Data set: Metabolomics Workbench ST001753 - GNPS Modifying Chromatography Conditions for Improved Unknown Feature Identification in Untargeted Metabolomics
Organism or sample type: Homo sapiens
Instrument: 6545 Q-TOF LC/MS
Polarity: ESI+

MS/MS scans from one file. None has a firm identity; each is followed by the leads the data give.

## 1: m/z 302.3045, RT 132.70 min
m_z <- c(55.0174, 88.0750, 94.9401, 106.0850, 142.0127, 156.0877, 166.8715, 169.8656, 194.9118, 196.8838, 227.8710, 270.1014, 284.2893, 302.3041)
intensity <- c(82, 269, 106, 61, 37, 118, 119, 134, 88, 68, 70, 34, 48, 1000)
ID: Composition C18H40NO2+; not identified further.

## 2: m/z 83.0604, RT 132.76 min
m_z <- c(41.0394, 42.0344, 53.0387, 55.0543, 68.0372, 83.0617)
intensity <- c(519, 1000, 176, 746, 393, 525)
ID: The ion at 42.0344 would be the monomer if this is a proton-bound dimer. Ranked ion formulas (unconfirmed): C4H7N2+ (score 0.89, explains 94%). Top candidate: [M+H]+ of C4H6N2. Under C4H7N2+: main product ions: 42.0344 C2H4N+, 41.0394 C3H5+.

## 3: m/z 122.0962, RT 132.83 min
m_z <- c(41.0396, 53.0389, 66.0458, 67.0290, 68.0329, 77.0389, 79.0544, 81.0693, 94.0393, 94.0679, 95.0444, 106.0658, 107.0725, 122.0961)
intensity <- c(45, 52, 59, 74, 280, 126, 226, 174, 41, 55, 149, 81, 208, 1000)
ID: Composition C8H12N+; not identified further. Likely class: Pyridines and derivatives. Confidence 0.99.
Peaks: 122.0961 C8H12N+ precursor | 106.0658 C7H8N+ loss of CH4 | 81.0693 C6H9+ loss of C2H3N | 79.0544 C6H7+ loss of C2H5N | 77.0389 C6H5+ loss of C2H7N | 53.0389 C4H5+ loss of C4H7N | 41.0396 C3H5+ loss of C5H7N

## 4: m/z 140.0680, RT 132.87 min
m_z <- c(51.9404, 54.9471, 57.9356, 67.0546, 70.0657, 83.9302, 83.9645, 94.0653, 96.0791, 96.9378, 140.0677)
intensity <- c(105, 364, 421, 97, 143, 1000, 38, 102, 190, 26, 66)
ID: Reads as inorganic or metal-containing ion. Confidence 0.80.

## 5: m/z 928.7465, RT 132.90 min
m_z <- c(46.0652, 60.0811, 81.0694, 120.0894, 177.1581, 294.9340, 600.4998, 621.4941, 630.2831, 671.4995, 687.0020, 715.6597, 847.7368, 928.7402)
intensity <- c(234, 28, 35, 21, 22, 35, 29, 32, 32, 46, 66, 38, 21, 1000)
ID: Fragments with one fitting formula: 81.0694 C6H9+, 60.0811 C3H10N+, 46.0652 C2H8N+.

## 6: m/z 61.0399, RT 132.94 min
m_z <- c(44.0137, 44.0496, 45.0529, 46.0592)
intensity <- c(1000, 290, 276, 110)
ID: Tentative composition CH5N2O+. Confidence 0.55.
Structure candidates for CH4N2O [M+H]+, most likely first: Urea, NC(N)=O 0.45 | none of these 0.55
Peaks: 44.0137 CH2NO+ loss of NH3

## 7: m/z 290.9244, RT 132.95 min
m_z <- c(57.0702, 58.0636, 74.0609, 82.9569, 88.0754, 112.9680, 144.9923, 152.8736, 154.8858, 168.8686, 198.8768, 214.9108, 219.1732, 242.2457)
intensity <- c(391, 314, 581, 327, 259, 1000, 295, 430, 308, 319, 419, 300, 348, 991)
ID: Fragments with one fitting formula: 88.0754 C4H10NO+, 74.0609 C3H8NO+, 57.0702 C4H9+.

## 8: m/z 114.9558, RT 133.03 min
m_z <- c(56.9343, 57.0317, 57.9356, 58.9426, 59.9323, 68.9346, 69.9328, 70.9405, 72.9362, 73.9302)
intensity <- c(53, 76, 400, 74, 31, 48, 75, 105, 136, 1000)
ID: Reads as inorganic or metal-containing ion. Confidence 0.80.

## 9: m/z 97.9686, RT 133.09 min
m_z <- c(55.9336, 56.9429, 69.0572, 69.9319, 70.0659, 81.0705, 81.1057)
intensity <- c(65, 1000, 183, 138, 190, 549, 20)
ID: Reads as inorganic or metal-containing ion. Confidence 0.80.

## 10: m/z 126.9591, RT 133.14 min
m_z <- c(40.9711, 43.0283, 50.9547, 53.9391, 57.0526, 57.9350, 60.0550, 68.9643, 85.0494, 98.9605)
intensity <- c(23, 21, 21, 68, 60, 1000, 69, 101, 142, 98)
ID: Reads as inorganic or metal-containing ion. Confidence 0.80.

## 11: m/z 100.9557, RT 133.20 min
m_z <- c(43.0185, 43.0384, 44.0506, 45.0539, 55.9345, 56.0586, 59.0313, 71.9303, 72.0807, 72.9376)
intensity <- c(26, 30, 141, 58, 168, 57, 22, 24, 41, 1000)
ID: Reads as inorganic or metal-containing ion. Confidence 0.80.

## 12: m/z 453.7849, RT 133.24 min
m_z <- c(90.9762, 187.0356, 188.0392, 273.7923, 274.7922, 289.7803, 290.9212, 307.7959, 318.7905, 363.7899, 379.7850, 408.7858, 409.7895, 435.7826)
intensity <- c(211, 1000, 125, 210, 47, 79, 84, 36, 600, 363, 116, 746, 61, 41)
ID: Reads as inorganic or metal-containing ion. Confidence 0.80.

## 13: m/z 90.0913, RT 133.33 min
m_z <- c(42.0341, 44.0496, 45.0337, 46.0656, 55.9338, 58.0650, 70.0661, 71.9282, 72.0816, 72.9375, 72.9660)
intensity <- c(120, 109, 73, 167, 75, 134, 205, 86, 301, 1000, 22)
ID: Ion C4H12NO+, likely [M+H]+ of C4H11NO; structure open.

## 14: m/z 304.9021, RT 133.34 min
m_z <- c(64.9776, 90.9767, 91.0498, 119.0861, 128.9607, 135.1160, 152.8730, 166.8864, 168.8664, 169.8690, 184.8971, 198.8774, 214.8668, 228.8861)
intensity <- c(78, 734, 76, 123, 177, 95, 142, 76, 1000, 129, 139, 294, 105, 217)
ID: Reads as inorganic or metal-containing ion. Confidence 0.80.

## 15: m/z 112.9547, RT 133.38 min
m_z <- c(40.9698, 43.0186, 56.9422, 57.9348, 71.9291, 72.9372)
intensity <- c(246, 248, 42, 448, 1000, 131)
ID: Reads as inorganic or metal-containing ion. Confidence 0.80.
